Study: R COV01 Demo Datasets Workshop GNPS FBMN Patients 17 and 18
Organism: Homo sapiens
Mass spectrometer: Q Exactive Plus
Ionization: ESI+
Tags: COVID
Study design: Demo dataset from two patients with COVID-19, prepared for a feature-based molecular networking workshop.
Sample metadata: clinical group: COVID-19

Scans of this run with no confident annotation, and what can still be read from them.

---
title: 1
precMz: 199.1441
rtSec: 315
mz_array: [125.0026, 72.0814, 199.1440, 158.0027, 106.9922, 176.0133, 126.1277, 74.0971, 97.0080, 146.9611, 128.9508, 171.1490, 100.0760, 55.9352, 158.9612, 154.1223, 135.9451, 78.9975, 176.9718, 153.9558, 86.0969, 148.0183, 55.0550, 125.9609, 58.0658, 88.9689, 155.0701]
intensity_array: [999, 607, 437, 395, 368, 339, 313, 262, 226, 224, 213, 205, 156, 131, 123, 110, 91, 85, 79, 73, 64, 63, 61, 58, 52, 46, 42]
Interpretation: Best ion formula, uncertain: C10H19N2O2+. Much of the strong signal is not assigned to this ion.

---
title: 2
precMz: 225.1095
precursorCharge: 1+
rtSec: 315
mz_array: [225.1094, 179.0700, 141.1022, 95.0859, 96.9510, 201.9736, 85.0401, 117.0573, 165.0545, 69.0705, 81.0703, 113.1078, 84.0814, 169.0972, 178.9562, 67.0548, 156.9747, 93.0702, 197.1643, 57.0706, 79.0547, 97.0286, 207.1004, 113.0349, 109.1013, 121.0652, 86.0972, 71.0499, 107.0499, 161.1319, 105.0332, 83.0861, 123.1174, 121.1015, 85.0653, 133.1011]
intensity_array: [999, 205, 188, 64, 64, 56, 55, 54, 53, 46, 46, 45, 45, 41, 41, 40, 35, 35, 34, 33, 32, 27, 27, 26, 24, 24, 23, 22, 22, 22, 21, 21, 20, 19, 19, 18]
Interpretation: Mass differences fit H2O to 207.1004. Fragments with one fitting formula: 169.0972 C8H13N2O2+, 123.1174 C9H15+, 109.1013 C8H13+, 95.0859 C7H11+, 85.0653 C5H9O+, 83.0861 C6H11+, 81.0703 C6H9+, 71.0499 C4H7O+, 69.0705 C5H9+, 67.0548 C5H7+.

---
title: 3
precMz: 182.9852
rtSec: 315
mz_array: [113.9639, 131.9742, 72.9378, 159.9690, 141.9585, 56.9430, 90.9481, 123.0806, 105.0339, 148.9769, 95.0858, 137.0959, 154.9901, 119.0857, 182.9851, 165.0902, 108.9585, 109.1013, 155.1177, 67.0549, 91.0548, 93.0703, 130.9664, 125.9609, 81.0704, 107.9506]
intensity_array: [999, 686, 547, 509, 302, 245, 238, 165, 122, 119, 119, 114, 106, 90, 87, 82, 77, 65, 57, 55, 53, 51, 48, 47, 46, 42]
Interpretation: Likely inorganic or metal-containing ion. This scan alone may not settle the call.

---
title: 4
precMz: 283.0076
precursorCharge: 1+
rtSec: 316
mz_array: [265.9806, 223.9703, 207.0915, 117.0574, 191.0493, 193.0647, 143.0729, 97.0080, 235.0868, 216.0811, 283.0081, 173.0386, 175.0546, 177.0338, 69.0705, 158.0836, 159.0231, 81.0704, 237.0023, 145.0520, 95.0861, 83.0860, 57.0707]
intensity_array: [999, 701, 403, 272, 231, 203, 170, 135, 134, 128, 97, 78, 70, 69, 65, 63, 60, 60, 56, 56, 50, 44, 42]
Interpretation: Ion C11H12BrN2O2+, likely [M+H]+ of C11H11BrN2O2; structure open.

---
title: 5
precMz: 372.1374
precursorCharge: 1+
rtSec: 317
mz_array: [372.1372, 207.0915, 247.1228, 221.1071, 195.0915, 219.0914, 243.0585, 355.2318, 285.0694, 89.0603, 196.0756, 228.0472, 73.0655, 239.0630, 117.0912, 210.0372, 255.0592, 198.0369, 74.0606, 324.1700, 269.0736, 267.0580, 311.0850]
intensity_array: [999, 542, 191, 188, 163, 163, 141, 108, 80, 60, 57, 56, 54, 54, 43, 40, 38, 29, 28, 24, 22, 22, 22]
assignment: ["precursor", "C14H11N2+", "C17H15N2+", "C15H13N2+", "C13H11N2+", "C15H11N2+", "C13H11N2OS+", null, "C15H13N2O2S+", null, null, null, "C4H9O+", null, "C6H13O2+", "C13H8NS+", "C14H11N2OS+", "C12H8NS+", "C3H8NO+", null, null, null, "C17H15N2O2S+"]
Interpretation: Ion C19H22N3O3S+, likely [M+H]+ of C19H21N3O3S; structure open.
Possible structures for C19H21N3O3S [M+H]+ (probability): 22% O=S1c2ccccc2N=C(N2CC[N+]([O-])(CCO)CC2)c2ccccc21 (in silico); 78% other

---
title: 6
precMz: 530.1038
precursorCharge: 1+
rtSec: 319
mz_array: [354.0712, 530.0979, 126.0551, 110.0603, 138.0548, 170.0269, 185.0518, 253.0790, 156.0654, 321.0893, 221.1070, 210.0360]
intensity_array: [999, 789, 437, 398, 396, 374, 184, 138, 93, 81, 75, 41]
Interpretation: Fragments with one fitting formula: 138.0548 C7H8NO2+, 126.0551 C6H8NO2+, 110.0603 C6H8NO+.

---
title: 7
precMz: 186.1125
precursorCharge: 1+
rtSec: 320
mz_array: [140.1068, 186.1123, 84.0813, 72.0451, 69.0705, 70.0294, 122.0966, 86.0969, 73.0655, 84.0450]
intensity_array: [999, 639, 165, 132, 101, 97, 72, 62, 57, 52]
assignment: ["C8H14NO+", "precursor", "C5H10N+", "C3H6NO+", "C5H9+", "C3H4NO+", "C8H12N+", "C5H12N+", "C4H9O+", "C4H6NO+"]
Interpretation: Ion C9H16NO3+, likely [M+H]+ of C9H15NO3; structure open. Likely class: Carboxylic acids and derivatives.

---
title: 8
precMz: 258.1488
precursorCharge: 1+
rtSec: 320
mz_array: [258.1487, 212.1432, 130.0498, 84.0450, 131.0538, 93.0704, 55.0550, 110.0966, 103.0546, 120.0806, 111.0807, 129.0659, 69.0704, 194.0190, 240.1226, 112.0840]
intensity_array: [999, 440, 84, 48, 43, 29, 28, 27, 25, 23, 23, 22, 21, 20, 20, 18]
assignment: ["precursor", "C15H18N+", null, "C4H6NO+", null, "C7H9+", "C4H7+", "C7H12N+", "C8H7+", "C8H10N+", "C7H11O+", null, "C5H9+", null, null, null]
Interpretation: Ion C16H20NO2+, likely [M+H]+ of C16H19NO2; structure open.
